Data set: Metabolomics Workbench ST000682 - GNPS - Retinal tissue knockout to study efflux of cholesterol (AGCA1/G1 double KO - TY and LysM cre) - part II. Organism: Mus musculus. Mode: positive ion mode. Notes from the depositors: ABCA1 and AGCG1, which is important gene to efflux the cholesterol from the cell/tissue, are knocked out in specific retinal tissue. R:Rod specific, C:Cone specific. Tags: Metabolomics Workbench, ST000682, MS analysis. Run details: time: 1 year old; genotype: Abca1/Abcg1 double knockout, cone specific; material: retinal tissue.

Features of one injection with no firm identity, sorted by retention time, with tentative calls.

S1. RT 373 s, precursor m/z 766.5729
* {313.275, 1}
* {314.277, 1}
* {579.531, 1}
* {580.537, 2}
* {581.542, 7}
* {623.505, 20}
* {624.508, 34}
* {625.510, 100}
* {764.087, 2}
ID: Best ion formula, uncertain: C44H81NO7P+.
Annotated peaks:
- 623.505 = C41H67O4+

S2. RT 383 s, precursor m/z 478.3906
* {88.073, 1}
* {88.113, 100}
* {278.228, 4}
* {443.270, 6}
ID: Best ion formula, uncertain: C29H52NO4+. Class: Steroids and steroid derivatives.
Annotated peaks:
- 88.113 = C5H14N+

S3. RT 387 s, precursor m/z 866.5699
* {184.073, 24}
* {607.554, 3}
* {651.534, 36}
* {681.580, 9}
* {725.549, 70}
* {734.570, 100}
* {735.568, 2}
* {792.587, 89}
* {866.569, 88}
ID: Best ion formula, uncertain: C51H81NO8P+.
Annotated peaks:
- 184.073 = C5H15NO4P+
- 681.580 = C45H77O4+
- 734.570 = C47H76NO5+
- 866.569 = C51H81NO8P+ precursor

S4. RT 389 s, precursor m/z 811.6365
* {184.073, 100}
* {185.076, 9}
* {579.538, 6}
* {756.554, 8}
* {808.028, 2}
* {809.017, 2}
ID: Best ion formula, uncertain: C46H88N2O7P+.
Annotated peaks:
- 184.073 = C5H15NO4P+

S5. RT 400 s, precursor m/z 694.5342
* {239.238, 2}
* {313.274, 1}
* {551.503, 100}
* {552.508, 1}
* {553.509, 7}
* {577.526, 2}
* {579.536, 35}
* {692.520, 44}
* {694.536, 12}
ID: [M+NH4]+ of C37H73O8P; a weak lead is 1,2-dipalmitoyl-glycero-3-phosphoethanol, CCCCCCCCCCCCCCCC(=O)OCC(COP(=O)(O)OCC)OC(=O)CCCCCCCCCCCCCCC or something close to it.
Candidates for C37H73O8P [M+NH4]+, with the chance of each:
- 1,2-dipalmitoyl-glycero-3-phosphoethanol, CCCCCCCCCCCCCCCC(=O)OCC(COP(=O)(O)OCC)OC(=O)CCCCCCCCCCCCCCC 0.15
- not listed 0.85
Annotated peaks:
- 551.503 = C35H67O4+
- 694.536 = C37H77NO8P+ precursor

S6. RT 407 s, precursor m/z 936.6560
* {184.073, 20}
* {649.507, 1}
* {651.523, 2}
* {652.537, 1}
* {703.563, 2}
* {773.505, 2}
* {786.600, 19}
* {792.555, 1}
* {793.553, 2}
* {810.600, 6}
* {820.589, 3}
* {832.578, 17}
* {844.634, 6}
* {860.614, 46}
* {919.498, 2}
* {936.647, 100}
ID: Best ion formula, uncertain: C49H95NO13P+.
Annotated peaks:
- 184.073 = C5H15NO4P+
- 703.563 = C40H80O7P+
- 786.600 = C44H85NO8P+
- 810.600 = C46H85NO8P+
- 936.647 = C49H95NO13P+ precursor

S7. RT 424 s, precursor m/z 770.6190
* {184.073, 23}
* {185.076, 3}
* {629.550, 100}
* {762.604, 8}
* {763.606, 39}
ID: Best ion formula, uncertain: C43H85N3O6P+.

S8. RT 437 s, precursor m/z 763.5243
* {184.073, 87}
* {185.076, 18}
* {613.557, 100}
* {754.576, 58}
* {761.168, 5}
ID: C39H76N2O10P+; most likely C39H72NO10P as [M+NH4]+. No structure assigned.
Annotated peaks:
- 184.073 = C5H15NO4P+

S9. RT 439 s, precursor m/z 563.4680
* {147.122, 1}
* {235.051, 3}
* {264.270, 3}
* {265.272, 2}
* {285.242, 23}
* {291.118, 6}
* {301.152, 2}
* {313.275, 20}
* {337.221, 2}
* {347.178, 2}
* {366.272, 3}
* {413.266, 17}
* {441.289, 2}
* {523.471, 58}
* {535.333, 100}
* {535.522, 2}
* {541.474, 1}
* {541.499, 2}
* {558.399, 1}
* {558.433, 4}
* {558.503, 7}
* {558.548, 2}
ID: Ion formula C33H64NaO5+; adduct and structure open. This ion alone may not settle the call. Some main peaks are unassigned, so the spectrum may be mixed.

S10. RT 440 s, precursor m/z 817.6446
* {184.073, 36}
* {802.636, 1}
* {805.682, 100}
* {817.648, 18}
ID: Best ion formula, uncertain: C45H90N2O8P+. Some main peaks are unassigned, so the spectrum may be mixed.

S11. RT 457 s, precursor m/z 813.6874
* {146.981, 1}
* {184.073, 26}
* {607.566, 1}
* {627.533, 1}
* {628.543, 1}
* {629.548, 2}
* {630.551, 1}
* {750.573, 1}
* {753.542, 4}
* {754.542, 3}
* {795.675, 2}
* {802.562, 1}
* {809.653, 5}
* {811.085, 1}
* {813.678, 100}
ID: C47H94N2O6P+; most likely C47H93N2O6P as [M+H]+. No structure assigned.
Annotated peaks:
- 184.073 = C5H15NO4P+
- 795.675 = C47H92N2O5P+
- 813.678 = C47H94N2O6P+ precursor

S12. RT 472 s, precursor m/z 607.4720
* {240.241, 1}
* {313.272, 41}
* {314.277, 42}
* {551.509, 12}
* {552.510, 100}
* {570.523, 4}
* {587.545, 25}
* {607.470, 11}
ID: Best ion formula, uncertain: C35H68KO5+.
Annotated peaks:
- 313.272 = C19H37O3+
- 607.470 = C35H68KO5+ precursor

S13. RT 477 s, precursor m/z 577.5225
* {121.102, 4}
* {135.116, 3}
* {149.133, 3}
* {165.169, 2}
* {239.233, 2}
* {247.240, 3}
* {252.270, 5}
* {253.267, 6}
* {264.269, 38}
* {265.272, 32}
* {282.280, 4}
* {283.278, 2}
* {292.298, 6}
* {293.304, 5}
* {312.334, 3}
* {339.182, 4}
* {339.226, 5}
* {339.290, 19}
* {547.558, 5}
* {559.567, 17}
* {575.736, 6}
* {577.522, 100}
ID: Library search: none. No formula scored well. Fragments with one fitting formula: 149.133 C11H17+, 135.116 C10H15+, 121.102 C9H13+.

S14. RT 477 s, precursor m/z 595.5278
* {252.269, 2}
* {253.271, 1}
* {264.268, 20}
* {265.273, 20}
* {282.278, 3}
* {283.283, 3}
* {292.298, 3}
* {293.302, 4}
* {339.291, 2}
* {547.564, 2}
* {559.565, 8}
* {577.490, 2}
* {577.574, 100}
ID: Best ion formula, uncertain: C37H71O5+. Some main peaks are unassigned, so the spectrum may be mixed.

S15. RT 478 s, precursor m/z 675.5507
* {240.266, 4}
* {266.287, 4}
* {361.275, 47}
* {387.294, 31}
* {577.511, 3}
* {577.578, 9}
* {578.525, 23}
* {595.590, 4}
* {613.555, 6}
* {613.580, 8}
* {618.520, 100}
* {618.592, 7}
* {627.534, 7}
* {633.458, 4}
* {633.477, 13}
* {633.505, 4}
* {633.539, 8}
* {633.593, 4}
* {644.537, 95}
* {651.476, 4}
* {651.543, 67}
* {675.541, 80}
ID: Reads as inorganic or metal-containing ion.

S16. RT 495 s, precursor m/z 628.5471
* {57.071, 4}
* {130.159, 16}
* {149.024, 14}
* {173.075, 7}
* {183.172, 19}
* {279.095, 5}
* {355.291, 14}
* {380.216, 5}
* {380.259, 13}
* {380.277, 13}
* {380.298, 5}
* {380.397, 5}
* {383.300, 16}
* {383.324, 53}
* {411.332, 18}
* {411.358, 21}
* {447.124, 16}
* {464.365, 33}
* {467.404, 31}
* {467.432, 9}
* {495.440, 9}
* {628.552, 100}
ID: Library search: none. No formula scored well. Fragments with one fitting formula: 130.159 C8H20N+, 57.071 C4H9+.

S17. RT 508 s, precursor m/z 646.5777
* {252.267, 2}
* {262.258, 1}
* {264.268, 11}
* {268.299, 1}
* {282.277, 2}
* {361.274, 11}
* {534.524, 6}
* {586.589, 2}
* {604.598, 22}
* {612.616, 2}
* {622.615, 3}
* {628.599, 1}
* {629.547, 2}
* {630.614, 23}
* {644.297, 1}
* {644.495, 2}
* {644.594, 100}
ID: Reads as inorganic or metal-containing ion.

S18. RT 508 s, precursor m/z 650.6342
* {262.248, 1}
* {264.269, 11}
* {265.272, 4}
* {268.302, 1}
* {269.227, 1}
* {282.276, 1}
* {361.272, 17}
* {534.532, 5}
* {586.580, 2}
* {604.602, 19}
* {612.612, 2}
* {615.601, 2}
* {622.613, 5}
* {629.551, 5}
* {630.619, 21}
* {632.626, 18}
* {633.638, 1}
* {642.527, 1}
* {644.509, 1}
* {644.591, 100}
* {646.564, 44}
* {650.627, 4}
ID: Reads as inorganic or metal-containing ion.

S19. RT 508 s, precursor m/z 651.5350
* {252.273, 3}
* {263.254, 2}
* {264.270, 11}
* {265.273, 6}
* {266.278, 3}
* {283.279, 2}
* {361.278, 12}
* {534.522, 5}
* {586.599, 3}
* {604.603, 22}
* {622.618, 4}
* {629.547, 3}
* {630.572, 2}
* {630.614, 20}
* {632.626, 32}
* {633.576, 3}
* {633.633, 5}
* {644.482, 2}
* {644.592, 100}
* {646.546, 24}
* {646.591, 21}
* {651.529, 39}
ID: Reads as inorganic or metal-containing ion.

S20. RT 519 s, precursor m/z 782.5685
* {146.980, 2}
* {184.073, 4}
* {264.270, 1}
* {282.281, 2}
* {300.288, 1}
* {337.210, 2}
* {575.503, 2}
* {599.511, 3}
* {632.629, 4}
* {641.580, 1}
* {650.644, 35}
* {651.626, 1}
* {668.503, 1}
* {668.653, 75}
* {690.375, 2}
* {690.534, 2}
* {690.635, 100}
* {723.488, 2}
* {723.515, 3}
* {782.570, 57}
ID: Best ion formula, uncertain: C44H81NO8P+. Some main peaks are unassigned, so the spectrum may be mixed.

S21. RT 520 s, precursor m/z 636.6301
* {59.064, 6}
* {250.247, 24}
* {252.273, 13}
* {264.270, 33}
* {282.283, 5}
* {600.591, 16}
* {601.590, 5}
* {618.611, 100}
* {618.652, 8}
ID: Best ion formula, uncertain: C41H82NO3+. This spectrum alone may not be enough to confirm it.

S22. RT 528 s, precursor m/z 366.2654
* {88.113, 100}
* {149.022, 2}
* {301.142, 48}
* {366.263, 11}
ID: Best ion formula, uncertain: C21H36NO4+. May be an in-source fragment.
Annotated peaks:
- 88.113 = C5H14N+
- 366.263 = C21H36NO4+ precursor
